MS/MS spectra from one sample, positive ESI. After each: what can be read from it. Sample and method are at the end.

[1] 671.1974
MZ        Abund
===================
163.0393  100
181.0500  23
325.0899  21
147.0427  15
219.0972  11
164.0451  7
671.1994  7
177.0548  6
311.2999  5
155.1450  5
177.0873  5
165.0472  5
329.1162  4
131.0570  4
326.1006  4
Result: Ion formula probably C33H35O15+. (p = 0.79). It comes off at 8.1 min.

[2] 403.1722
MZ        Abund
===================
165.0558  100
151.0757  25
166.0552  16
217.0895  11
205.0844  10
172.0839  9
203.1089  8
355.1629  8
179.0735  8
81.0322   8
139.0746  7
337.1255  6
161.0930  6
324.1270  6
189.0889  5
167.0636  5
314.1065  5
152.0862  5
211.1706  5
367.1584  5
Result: Main product ions: 337.1255 C17H21O7+, 205.0844 C12H13O3+, 165.0558 C9H9O3+, 151.0757 C9H11O2+, 139.0746 C8H11O2+, 81.0322 C5H5O+. [M+H]+ of C22H26O7; a weak lead is Magnone a, COc1ccc(C(=O)C2COC(c3ccc(OC)c(OC)c3)C2CO)cc1OC or something close to it. Class: Furanoid lignans. (p = 0.51). It comes off at 9.4 min.
Possible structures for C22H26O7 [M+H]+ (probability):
Magnone a, COc1ccc(C(=O)C2COC(c3ccc(OC)c(OC)c3)C2CO)cc1OC 0.33
not listed 0.67

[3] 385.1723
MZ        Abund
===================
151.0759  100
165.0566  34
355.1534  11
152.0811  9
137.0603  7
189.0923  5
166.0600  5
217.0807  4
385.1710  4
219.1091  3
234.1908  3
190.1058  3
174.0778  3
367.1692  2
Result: [M+H]+ of C21H24N2O5, probably Toborinone, COc1ccc(CNCC(O)COc2ccc3[nH]c(=O)ccc3c2)cc1OC. (p = 0.89). It comes off at 9.8 min.
Possible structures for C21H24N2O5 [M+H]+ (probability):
Toborinone, COc1ccc(CNCC(O)COc2ccc3[nH]c(=O)ccc3c2)cc1OC 0.89
not listed 0.11

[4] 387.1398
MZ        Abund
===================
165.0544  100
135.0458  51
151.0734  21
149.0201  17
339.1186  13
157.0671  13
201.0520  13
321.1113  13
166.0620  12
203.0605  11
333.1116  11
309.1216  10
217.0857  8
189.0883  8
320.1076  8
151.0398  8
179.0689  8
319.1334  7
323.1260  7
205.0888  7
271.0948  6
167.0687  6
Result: Likely formula C21H22O7 ([M+H]+, ion C21H23O7+). This scan alone may not settle the call. (p = 0.91). It comes off at 10.3 min.
Possible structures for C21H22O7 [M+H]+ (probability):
Magnolone, COc1ccc(C(=O)C2COC(c3ccc4c(c3)OCO4)C2CO)cc1OC 0.19
not listed 0.81

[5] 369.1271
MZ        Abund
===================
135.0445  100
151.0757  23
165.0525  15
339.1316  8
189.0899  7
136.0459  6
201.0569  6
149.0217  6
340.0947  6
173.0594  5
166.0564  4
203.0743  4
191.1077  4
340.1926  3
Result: Assigned ions: 189.0899 C12H13O2+, 165.0525 C9H9O3+, 151.0757 C9H11O2+, 135.0445 C8H7O2+. Likely formula C21H20O6 ([M+H]+, ion C21H21O6+). (p = 0.72). It comes off at 10.3 min.
Possible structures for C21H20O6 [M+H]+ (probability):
Kaerophyllin, COc1ccc(C=C2C(=O)OCC2Cc2ccc3c(c2)OCO3)cc1OC 0.13
not listed 0.87

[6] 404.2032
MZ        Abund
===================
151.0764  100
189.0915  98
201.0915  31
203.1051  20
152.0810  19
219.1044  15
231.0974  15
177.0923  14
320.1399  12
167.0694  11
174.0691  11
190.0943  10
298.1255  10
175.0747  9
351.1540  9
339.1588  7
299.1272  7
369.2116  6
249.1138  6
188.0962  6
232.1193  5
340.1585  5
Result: Peaks explained: 203.1051 C13H15O2+, 201.0915 C13H13O2+, 189.0915 C12H13O2+, 151.0764 C9H11O2+. [M+NH4]+ of C22H26O6; probably eudesmin, COc1ccc(C2OCC3C(c4ccc(OC)c(OC)c4)OCC23)cc1OC or a near isomer. Class: Furanoid lignans. (p = 0.73). It comes off at 12.0 min.
Possible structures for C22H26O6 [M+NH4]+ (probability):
eudesmin, COc1ccc(C2OCC3C(c4ccc(OC)c(OC)c4)OCC23)cc1OC 0.46
COc1cccc(OC)c1C1OCC2C(c3c(OC)cccc3OC)OCC12 0.04
not listed 0.50

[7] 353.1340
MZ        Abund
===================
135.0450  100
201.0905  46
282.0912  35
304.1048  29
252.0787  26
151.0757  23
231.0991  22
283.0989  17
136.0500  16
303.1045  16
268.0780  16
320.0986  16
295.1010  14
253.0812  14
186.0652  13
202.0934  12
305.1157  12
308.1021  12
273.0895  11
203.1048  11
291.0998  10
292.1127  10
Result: Likely calcium adduct ion: CaC13H29O6S+. (p = 0.60). It comes off at 12.5 min.

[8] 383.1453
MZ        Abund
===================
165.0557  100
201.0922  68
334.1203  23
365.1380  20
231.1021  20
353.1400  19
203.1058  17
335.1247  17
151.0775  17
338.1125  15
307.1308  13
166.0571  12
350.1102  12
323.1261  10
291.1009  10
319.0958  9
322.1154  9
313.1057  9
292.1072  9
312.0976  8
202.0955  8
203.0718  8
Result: Fragment formulas: 201.0922 C13H13O2+, 165.0557 C9H9O3+. [M+H-H2O]+ of C22H24O7; probably COc1ccc(C2OCC3C(c4cc(OC)c5c(c4)OCO5)OCC23)cc1OC or a near isomer. (p = 0.84). It comes off at 13.4 min.
Possible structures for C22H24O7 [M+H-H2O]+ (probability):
COc1ccc(C2OCC3C(c4cc(OC)c5c(c4)OCO5)OCC23)cc1OC 0.37
aschantin, COc1cc(C2OCC3C(c4ccc5c(c4)OCO5)OCC23)cc(OC)c1OC 0.04
not listed 0.59

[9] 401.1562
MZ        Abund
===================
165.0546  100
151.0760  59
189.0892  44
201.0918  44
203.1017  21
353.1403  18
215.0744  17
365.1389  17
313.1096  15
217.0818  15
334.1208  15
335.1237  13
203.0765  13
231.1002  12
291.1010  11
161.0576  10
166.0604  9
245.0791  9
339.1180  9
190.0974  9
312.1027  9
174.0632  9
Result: Ion formula probably C22H25O7+. This ion alone may not settle the call. (p = 0.71). It comes off at 13.4 min.

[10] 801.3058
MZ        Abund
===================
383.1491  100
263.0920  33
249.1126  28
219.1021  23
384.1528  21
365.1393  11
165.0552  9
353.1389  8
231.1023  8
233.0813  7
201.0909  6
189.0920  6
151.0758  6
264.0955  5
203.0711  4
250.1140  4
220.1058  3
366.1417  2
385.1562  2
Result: Ion formula probably C44H49O14+. This ion alone may not settle the call. (p = 0.66). It comes off at 13.4 min.

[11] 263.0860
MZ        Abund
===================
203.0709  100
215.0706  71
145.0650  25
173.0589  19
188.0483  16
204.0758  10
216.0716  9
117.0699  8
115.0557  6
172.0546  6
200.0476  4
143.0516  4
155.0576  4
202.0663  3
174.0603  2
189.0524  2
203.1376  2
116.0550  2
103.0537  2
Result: Likely metal adduct ion. (p = 0.55). It comes off at 13.4 min.

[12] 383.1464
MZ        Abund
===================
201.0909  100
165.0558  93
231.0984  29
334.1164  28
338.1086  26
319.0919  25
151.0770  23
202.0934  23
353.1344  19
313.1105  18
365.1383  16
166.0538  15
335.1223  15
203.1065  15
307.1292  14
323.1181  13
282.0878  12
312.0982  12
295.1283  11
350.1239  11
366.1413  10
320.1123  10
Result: Main product ions: 365.1383 C22H21O5+, 353.1344 C21H21O5+, 203.1065 C13H15O2+, 201.0909 C13H13O2+, 165.0558 C9H9O3+, 151.0770 C9H11O2+. [M+H-H2O]+ of C22H24O7; probably COc1ccc(C2OCC3C(c4cc(OC)c5c(c4)OCO5)OCC23)cc1OC or a near isomer. (p = 0.81). It comes off at 14.0 min.
Possible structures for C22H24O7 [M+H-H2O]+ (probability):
COc1ccc(C2OCC3C(c4cc(OC)c5c(c4)OCO5)OCC23)cc1OC 0.24
aschantin, COc1cc(C2OCC3C(c4ccc5c(c4)OCO5)OCC23)cc(OC)c1OC 0.04
not listed 0.72

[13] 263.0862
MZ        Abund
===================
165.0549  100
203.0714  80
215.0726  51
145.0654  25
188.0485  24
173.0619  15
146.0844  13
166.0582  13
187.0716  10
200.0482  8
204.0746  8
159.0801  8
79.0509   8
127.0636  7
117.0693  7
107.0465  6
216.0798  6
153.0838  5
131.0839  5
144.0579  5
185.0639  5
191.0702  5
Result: Likely calcium adduct ion: CaC12H17NO3+. (p = 0.52). It comes off at 15.2 min.

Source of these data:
Species: Leucophyllum zygophyllum
Acquired on: micrOTOF-Q II
Preparation in this study: Leaf material extracted (weight normalised), 50% acetonitrile extract, LC-MS/MS on micrOTOF-Q II, used for feature-based molecular networking.
Study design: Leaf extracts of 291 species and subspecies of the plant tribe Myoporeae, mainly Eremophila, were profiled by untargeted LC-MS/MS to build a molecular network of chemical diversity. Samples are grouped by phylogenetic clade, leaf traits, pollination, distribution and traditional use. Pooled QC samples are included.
Sample: material: leaf extract; setting: non-Australian; phylogenetic clade: o
Study: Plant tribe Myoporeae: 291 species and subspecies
